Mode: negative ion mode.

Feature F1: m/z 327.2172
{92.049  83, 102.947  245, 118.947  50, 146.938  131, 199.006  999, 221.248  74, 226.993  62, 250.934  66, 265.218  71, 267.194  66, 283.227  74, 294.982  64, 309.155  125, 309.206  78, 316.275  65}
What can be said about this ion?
C18H31O5-; most likely C18H32O5 as [M-H]-. No structure assigned.

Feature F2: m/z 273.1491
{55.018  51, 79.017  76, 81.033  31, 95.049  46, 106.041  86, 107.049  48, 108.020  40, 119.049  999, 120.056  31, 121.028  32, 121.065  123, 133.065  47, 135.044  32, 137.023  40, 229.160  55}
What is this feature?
C17H21O3-; most likely C17H22O3 as [M-H]-. No structure assigned.

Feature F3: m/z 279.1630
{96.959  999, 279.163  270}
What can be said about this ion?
Likely calcium adduct ion: CaC15H27O2-. A better scan would help confirm this. (p = 0.81).

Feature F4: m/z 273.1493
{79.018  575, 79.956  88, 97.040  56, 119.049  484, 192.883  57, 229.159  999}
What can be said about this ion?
C17H21O3-; most likely C17H22O3 as [M-H]-. No structure assigned.

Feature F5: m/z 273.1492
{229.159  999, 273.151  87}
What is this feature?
Best ion formula, uncertain: C17H21O3-. (p = 0.76).
Assigned peaks: m/z 273.151 C17H21O3- precursor | m/z 229.159 C16H21O- (CO2 lost)

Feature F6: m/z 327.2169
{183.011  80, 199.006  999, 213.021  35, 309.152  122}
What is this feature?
Best ion formula, uncertain: C18H31O5-. A better scan would help confirm this. Some main peaks are unassigned, so the spectrum may be mixed.

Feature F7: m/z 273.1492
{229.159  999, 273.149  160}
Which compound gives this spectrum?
C17H21O3-; most likely C17H22O3 as [M-H]-. No structure assigned. A better scan would help confirm this. (p = 0.79).
Assigned peaks: m/z 273.149 C17H21O3- precursor | m/z 229.159 C16H21O- (CO2 lost)

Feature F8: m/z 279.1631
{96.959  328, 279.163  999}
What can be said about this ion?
Likely calcium adduct ion: CaC15H27O2-. A better scan would help confirm this. (p = 0.81).

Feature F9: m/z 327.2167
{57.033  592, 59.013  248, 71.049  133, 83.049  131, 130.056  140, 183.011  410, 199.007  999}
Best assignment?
Best ion formula, uncertain: C18H31O5-. A better scan would help confirm this. Some main peaks are unassigned, so the spectrum may be mixed.

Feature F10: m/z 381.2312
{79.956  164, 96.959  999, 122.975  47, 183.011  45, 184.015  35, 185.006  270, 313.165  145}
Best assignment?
Best ion formula, uncertain: C18H37O6S-.

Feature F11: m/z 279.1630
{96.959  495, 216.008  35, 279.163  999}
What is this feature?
Likely calcium adduct ion: CaC15H27O2-. A better scan would help confirm this. (p = 0.81).

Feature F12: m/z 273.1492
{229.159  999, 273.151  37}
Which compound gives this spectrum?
C17H21O3-; most likely C17H22O3 as [M-H]-. No structure assigned. (p = 0.84).
Assigned peaks: m/z 273.151 C17H21O3- precursor | m/z 229.159 C16H21O- (CO2 lost)

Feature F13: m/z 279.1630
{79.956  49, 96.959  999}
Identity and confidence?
Likely calcium adduct ion: CaC15H27O2-. (p = 0.83).

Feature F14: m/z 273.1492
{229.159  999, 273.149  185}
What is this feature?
C17H21O3-; most likely C17H22O3 as [M-H]-. No structure assigned. A better scan would help confirm this. (p = 0.79).
Assigned peaks: m/z 273.149 C17H21O3- precursor | m/z 229.159 C16H21O- (CO2 lost)

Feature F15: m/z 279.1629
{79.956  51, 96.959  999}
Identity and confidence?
Likely calcium adduct ion: CaC15H27O2-. A better scan would help confirm this. (p = 0.81).

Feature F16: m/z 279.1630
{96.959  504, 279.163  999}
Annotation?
Likely calcium adduct ion: CaC15H27O2-. A better scan would help confirm this. (p = 0.81).

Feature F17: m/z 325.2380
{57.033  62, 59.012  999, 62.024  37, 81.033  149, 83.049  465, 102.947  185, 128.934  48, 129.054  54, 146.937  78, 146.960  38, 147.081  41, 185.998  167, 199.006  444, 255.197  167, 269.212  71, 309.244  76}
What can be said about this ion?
Best ion formula, uncertain: C19H33O4-.

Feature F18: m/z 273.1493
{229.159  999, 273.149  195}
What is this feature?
C17H21O3-; most likely C17H22O3 as [M-H]-. No structure assigned. A better scan would help confirm this. (p = 0.79).
Assigned peaks: m/z 273.149 C17H21O3- precursor | m/z 229.159 C16H21O- (CO2 lost)

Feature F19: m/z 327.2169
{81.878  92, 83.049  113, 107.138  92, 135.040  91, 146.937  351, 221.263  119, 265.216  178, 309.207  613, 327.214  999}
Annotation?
Best ion formula, uncertain: C18H31O5-.

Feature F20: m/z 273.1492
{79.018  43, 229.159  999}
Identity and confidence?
C17H21O3-; most likely C17H22O3 as [M-H]-. No structure assigned. (p = 0.84).
Assigned peaks: m/z 229.159 C16H21O- (CO2 lost)

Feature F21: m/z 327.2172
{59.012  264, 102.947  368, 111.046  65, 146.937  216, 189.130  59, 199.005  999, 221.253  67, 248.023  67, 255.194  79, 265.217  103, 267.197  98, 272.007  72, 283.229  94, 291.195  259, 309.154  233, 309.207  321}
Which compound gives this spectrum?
C18H31O5-; most likely C18H32O5 as [M-H]-. No structure assigned.

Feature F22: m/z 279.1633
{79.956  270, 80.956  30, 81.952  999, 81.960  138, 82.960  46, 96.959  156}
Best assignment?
Reads as inorganic or metal-containing ion. (p = 0.80).

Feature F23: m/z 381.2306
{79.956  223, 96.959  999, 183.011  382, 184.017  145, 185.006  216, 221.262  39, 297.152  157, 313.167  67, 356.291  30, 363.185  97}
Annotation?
Best ion formula, uncertain: C18H37O6S-.

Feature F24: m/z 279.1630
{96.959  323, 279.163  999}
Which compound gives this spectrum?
Likely calcium adduct ion: CaC15H27O2-. A better scan would help confirm this. (p = 0.81).

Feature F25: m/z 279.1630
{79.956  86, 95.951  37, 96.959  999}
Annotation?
Likely calcium adduct ion: CaC15H27O2-. (p = 0.83).
